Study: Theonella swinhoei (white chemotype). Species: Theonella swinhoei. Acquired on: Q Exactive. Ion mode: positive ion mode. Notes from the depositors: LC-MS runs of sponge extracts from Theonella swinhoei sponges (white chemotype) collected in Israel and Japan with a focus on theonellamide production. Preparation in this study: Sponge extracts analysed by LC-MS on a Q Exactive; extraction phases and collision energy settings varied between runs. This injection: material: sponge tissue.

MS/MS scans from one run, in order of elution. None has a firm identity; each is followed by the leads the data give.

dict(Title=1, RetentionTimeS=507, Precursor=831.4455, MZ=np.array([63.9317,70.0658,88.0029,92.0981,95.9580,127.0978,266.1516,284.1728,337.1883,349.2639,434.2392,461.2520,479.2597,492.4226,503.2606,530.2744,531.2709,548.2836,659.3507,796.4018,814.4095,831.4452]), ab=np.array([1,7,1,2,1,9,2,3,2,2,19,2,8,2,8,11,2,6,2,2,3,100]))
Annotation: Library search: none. No formula scored well. Fragments with one fitting formula: 127.0978 C5H11N4+, 70.0658 C4H8N+.

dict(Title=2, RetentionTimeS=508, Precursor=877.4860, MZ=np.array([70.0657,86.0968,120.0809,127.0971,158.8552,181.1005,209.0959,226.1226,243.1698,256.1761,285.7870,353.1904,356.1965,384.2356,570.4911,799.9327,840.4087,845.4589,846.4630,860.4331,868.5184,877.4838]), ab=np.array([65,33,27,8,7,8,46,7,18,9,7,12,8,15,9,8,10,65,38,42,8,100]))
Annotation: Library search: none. No formula scored well. Fragments with one fitting formula: 120.0809 C8H10N+, 86.0968 C5H12N+, 70.0657 C4H8N+.

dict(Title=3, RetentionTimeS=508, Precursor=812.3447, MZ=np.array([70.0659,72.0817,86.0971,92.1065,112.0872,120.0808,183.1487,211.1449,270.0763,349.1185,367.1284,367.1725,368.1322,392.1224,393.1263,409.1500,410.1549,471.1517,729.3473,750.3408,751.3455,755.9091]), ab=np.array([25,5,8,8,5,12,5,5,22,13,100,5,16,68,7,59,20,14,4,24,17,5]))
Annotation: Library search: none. No formula scored well. Fragments with one fitting formula: 120.0808 C8H10N+, 112.0872 C5H10N3+, 86.0971 C5H12N+, 70.0659 C4H8N+.

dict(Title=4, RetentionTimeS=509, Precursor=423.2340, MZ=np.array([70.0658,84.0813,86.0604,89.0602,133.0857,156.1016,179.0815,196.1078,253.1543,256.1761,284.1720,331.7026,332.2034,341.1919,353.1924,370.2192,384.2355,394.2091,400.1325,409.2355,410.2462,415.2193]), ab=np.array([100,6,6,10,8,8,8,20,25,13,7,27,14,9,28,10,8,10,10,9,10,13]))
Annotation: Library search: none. No formula scored well. Fragments with one fitting formula: 89.0602 C4H9O2+, 86.0604 C4H8NO+, 84.0813 C5H10N+, 70.0658 C4H8N+.

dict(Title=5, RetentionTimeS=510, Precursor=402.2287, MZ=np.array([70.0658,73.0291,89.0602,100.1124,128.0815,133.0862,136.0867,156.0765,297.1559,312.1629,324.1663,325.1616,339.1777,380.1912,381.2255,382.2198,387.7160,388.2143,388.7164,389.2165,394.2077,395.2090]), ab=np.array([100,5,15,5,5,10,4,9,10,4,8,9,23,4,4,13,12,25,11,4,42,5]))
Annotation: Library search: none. No formula scored well. Fragments with one fitting formula: 156.0765 C6H10N3O2+, 133.0862 C6H13O3+, 89.0602 C4H9O2+, 70.0658 C4H8N+.

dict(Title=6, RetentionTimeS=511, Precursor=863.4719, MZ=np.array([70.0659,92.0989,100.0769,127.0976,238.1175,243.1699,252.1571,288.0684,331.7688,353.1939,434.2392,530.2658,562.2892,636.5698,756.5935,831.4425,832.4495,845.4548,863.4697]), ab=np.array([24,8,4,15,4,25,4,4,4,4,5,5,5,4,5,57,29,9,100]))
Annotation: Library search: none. No formula scored well. Fragments with one fitting formula: 127.0976 C5H11N4+, 70.0659 C4H8N+.

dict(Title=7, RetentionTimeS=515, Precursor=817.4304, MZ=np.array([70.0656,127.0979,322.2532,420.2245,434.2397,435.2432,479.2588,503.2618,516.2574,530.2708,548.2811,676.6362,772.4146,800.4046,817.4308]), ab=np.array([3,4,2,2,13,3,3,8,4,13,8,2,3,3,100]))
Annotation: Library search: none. No formula scored well. Fragments with one fitting formula: 127.0979 C5H11N4+, 70.0656 C4H8N+.

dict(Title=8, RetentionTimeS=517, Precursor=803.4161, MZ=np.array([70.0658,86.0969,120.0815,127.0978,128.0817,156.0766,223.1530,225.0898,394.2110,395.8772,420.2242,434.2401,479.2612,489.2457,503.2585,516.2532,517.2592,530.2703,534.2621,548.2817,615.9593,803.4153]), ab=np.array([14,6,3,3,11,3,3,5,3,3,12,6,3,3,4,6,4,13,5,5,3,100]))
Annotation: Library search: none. No formula scored well. Fragments with one fitting formula: 156.0766 C6H10N3O2+, 128.0817 C5H10N3O+, 127.0978 C5H11N4+, 120.0815 C8H10N+, 86.0969 C5H12N+, 70.0658 C4H8N+.
